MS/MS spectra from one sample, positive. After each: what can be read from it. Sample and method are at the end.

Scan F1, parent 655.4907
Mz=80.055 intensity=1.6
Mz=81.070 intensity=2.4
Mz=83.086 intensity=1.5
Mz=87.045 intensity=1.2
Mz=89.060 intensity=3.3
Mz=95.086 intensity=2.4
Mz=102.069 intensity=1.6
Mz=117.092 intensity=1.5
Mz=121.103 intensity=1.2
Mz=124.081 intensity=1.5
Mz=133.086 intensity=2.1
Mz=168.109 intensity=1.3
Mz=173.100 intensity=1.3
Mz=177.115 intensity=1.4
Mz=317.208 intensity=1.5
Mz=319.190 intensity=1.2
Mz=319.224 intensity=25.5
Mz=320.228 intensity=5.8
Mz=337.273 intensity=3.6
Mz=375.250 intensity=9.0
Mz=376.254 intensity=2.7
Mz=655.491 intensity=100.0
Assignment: C39H68NaO6+; most likely C39H68O6 as [M+Na]+. No structure assigned. tR 6.7 min.

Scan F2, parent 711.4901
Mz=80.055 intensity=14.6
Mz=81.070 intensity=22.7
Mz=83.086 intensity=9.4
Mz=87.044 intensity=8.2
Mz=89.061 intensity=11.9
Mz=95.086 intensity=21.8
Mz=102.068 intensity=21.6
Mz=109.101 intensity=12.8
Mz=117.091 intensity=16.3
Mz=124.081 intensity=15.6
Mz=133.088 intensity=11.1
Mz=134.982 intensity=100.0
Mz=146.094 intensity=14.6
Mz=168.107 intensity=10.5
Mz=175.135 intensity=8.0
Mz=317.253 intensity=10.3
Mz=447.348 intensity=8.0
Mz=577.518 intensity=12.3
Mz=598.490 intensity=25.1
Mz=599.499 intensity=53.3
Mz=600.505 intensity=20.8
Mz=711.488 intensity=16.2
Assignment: C38H73NaO8P+; most likely C38H73O8P as [M+Na]+. No structure assigned. tR 6.7 min.
Possible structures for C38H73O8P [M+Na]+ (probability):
  0.20 CCCCCCCCC=CCCCCCCCC(=O)OC(COC(=O)CCCCCCCCCCCCCCC)COP(=O)(O)OC
  0.07 CCCCCCCCCC=CCCCCCCCC(=O)OC(COC(=O)CCCCCCCCCCCCCC)COP(=O)(O)OC
  0.73 not listed

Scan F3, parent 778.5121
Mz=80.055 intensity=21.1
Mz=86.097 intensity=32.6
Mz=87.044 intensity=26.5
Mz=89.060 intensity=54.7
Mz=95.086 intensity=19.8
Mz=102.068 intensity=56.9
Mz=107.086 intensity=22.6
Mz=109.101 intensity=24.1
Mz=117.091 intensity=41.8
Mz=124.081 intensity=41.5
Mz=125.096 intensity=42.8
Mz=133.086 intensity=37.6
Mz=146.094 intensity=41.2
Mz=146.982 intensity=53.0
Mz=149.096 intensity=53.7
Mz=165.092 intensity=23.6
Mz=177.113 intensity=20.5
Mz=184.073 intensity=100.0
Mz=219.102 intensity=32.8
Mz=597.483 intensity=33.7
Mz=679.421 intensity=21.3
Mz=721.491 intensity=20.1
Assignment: Fragments with one fitting formula: 165.092 C10H13O2+, 133.086 C6H13O3+, 117.091 C6H13O2+, 109.101 C8H13+, 107.086 C8H11+, 89.060 C4H9O2+, 87.044 C4H7O2+, 86.097 C5H12N+. Possible markers: 133.086 (polyethylene glycol unit), 89.060 (polyethylene glycol unit). tR 6.7 min.

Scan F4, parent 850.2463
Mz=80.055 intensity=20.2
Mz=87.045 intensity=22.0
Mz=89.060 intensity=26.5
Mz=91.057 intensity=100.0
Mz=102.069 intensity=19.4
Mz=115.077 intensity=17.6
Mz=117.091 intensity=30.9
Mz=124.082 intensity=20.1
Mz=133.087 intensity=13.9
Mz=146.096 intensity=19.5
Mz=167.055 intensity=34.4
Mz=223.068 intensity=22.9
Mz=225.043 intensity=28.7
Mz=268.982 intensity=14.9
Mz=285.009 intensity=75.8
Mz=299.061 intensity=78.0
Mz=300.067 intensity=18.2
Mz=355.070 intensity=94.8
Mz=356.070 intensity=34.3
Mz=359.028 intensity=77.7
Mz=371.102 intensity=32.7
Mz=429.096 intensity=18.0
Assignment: Reads as siloxane background ion. tR 6.7 min.

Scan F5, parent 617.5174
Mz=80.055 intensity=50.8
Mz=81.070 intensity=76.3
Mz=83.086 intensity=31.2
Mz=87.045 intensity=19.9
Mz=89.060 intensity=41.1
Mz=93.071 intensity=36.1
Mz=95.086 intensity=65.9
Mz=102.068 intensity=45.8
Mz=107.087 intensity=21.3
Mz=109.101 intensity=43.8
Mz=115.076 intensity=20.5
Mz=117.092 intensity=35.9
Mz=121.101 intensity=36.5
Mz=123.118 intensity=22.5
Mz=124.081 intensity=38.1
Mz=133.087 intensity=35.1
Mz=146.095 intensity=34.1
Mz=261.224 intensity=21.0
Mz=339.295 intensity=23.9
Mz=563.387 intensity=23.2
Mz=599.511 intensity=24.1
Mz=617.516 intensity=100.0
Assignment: Fragments with one fitting formula: 121.101 C9H13+, 109.101 C8H13+, 95.086 C7H11+, 93.071 C7H9+, 89.060 C4H9O2+, 87.045 C4H7O2+, 83.086 C6H11+, 81.070 C6H9+. Possible markers: 89.060 (polyethylene glycol unit). tR 6.8 min.

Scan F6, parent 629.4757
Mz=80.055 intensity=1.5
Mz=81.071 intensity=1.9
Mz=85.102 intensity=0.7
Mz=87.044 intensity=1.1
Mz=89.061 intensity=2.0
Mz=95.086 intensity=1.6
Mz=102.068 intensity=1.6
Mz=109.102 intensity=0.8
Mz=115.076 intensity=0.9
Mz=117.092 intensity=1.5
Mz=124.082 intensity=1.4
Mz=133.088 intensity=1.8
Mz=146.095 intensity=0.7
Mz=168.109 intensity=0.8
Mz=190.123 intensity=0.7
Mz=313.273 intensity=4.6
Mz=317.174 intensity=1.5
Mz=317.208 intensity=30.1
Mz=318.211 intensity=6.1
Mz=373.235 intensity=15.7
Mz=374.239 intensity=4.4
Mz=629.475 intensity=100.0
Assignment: Tentative composition C37H66NaO6+. tR 6.8 min.

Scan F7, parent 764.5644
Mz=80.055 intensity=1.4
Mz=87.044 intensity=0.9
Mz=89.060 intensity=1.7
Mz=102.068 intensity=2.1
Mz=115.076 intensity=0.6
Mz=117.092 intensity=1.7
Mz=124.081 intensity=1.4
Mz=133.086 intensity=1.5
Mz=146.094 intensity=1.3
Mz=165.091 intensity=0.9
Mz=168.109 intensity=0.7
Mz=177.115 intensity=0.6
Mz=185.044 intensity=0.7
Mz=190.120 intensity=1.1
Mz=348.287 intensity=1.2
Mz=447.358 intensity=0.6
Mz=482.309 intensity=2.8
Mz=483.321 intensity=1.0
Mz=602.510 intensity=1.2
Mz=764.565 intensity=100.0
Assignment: Probably HexCer 36:2;O3, C42H79NO9, as [M+Na]+. A better scan would help confirm this. tR 6.8 min.

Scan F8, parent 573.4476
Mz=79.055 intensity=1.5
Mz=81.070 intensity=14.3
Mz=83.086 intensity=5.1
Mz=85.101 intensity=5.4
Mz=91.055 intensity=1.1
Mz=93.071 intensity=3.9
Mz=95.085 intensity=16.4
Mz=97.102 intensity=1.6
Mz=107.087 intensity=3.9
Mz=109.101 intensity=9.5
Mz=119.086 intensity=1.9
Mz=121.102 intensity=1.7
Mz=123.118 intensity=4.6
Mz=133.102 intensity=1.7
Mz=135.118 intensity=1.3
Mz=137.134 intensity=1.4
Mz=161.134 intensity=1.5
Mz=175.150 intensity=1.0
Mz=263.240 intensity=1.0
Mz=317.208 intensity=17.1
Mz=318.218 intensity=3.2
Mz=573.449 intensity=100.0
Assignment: Tentative composition C34H62NaO5+. tR 6.8 min.

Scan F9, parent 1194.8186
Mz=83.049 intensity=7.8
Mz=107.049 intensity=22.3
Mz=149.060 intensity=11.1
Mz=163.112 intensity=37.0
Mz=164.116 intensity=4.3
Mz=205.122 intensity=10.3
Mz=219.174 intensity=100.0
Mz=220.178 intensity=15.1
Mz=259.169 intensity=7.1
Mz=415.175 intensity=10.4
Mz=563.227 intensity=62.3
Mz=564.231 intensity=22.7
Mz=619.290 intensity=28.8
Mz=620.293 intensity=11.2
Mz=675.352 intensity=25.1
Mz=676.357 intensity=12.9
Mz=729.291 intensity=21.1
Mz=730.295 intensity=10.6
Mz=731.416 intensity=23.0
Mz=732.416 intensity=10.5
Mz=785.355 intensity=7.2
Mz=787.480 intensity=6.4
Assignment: Likely Antioxidant 1010, CC(C)(C)c1cc(CCC(=O)OCC(COC(=O)CCc2cc(C(C)(C)C)c(O)c(C(C)(C)C)c2)(COC(=O)CCc2cc(C(C)(C)C)c(O)c(C(C)(C)C)c2)COC(=O)CCc2cc(C(C)(C)C)c(O)c(C(C)(C)C)c2)cc(C(C)(C)C)c1O (C73H108O12, [M+NH4]+). tR 6.9 min.
Possible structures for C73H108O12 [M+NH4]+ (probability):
  0.83 Antioxidant 1010, CC(C)(C)c1cc(CCC(=O)OCC(COC(=O)CCc2cc(C(C)(C)C)c(O)c(C(C)(C)C)c2)(COC(=O)CCc2cc(C(C)(C)C)c(O)c(C(C)(C)C)c2)COC(=O)CCc2cc(C(C)(C)C)c(O)c(C(C)(C)C)c2)cc(C(C)(C)C)c1O
  0.17 not listed

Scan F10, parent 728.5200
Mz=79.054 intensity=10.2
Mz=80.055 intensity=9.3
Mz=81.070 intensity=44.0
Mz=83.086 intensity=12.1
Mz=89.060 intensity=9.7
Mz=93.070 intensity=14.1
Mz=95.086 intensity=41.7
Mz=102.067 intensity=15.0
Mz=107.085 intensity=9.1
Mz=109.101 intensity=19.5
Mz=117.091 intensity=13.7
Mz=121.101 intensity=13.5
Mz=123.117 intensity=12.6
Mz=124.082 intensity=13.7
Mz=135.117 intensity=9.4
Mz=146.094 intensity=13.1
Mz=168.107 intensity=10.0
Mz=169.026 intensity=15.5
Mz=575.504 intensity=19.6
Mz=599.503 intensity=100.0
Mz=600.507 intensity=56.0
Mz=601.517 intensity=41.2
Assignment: Tentative composition C40H75NO8P+. tR 6.9 min.

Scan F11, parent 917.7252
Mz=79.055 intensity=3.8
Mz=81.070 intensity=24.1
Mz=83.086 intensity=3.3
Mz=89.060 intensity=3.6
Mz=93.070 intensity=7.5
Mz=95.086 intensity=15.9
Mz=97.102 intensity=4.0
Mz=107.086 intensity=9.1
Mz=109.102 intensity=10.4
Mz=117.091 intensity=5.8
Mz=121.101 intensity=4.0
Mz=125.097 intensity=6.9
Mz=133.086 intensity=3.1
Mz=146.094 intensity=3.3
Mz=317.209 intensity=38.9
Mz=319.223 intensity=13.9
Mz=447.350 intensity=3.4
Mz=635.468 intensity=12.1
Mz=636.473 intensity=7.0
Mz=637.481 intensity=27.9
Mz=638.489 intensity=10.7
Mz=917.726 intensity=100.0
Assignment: Tentative composition C57H98NaO7+. tR 6.9 min.

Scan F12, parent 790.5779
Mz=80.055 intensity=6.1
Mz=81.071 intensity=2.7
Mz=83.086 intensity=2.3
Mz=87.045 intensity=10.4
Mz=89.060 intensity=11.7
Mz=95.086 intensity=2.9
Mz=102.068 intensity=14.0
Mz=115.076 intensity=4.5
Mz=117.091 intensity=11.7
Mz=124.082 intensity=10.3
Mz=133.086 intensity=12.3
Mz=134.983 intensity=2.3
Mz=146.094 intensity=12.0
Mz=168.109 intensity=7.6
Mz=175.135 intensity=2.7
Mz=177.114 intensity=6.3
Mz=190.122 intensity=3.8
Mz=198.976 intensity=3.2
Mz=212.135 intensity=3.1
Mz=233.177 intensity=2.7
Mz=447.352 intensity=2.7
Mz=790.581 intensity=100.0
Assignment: A weak lead: HexCer 38:3;O3, C44H81NO9, [M+Na]+. This ion alone may not settle the call. tR 6.9 min.

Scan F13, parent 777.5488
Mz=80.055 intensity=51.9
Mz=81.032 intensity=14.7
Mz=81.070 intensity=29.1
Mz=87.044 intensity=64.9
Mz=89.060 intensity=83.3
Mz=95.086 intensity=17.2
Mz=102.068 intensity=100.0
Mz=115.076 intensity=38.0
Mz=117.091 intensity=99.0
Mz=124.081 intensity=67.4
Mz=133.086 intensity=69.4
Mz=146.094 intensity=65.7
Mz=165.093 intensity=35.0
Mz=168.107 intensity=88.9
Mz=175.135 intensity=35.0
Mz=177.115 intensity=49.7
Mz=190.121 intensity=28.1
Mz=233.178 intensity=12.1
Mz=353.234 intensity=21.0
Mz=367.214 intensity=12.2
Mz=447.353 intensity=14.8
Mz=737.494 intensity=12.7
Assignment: Tentative composition C40H77N2O12+. tR 6.9 min.

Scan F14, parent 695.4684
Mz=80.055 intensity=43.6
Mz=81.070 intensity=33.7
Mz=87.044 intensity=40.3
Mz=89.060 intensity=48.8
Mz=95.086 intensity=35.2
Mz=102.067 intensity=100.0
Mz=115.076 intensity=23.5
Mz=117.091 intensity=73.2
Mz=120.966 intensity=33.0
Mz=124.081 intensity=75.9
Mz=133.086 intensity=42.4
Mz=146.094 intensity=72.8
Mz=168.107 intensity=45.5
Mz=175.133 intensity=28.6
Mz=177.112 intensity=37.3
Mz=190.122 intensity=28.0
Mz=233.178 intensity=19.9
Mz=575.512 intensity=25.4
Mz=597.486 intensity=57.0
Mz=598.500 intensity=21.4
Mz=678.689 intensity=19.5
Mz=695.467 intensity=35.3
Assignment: Fragments with one fitting formula: 133.086 C6H13O3+, 95.086 C7H11+, 89.060 C4H9O2+, 87.044 C4H7O2+, 81.070 C6H9+. Possible markers: 133.086 (polyethylene glycol unit), 89.060 (polyethylene glycol unit). tR 6.9 min.

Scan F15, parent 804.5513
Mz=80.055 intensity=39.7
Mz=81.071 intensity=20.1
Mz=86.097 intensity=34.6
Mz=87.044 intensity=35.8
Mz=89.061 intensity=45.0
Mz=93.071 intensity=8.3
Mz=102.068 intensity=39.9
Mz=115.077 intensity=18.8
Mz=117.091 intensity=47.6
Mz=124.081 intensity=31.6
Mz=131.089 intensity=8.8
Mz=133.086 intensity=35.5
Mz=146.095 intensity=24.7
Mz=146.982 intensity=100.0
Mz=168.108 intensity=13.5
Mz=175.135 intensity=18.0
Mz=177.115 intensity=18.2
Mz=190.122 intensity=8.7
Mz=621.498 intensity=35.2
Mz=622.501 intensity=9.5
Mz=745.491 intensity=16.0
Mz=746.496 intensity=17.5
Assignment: A weak lead: PC 36:4, C44H80NO8P, [M+Na]+. A better scan would help confirm this. tR 7.0 min.

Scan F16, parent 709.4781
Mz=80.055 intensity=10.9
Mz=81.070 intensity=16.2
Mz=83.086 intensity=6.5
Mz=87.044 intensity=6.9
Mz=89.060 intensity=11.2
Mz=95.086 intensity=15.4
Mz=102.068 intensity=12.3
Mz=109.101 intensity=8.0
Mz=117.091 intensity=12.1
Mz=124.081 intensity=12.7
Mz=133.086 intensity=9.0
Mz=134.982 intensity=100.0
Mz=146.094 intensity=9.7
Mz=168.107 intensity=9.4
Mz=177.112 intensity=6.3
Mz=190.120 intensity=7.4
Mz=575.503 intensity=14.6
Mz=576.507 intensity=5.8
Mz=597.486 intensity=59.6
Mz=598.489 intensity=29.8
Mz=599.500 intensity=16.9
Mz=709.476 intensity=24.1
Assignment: [M+Na]+ of C38H71O8P; a weak lead is CCCCCC=CCC=CCCCCCCCCCC(=O)OC(COC(=O)CCCCCCCCCCCCC)COP(=O)(O)OC or something close to it. Likely class: Glycerophospholipids. tR 7.0 min.
Possible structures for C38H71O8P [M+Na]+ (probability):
  0.21 CCCCCC=CCC=CCCCCCCCC(=O)OC(COC(=O)CCCCCCCCCCCCCCC)COP(=O)(O)OC
  0.04 CCCC=CCC=CCCCCCCCC(=O)OC(COC(=O)CCCCCCCCCCCCCCCCC)COP(=O)(O)OC
  0.03 CCCCCC=CCC=CCCCCCCCCCC(=O)OC(COC(=O)CCCCCCCCCCCCC)COP(=O)(O)OC
  0.03 CCCCCCC=CCC=CCCCCCCCC(=O)OC(COC(=O)CCCCCCCCCCCCCC)COP(=O)(O)OC
  0.69 not listed

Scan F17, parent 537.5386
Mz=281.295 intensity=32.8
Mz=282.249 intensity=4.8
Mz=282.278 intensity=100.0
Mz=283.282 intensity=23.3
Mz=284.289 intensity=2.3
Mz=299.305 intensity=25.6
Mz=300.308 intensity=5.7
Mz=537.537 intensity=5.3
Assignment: [M+H]+ of C34H68N2O2; a weak lead is N-[2-(hexadecanoylamino)ethyl]hexadecanamide, CCCCCCCCCCCCCCCC(=O)NCCNC(=O)CCCCCCCCCCCCCCC or something close to it. Likely class: Fatty Acyls. tR 7.0 min.
Possible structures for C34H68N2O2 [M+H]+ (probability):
  0.68 N-[2-(hexadecanoylamino)ethyl]hexadecanamide, CCCCCCCCCCCCCCCC(=O)NCCNC(=O)CCCCCCCCCCCCCCC
  0.32 not listed

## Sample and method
Organism: Zea mays
Mass spectrometer: Q-Exactive
Preparation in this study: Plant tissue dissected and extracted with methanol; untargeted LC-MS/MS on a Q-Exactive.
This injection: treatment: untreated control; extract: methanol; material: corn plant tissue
Project: Corn-Bacillus Interaction V
Tags: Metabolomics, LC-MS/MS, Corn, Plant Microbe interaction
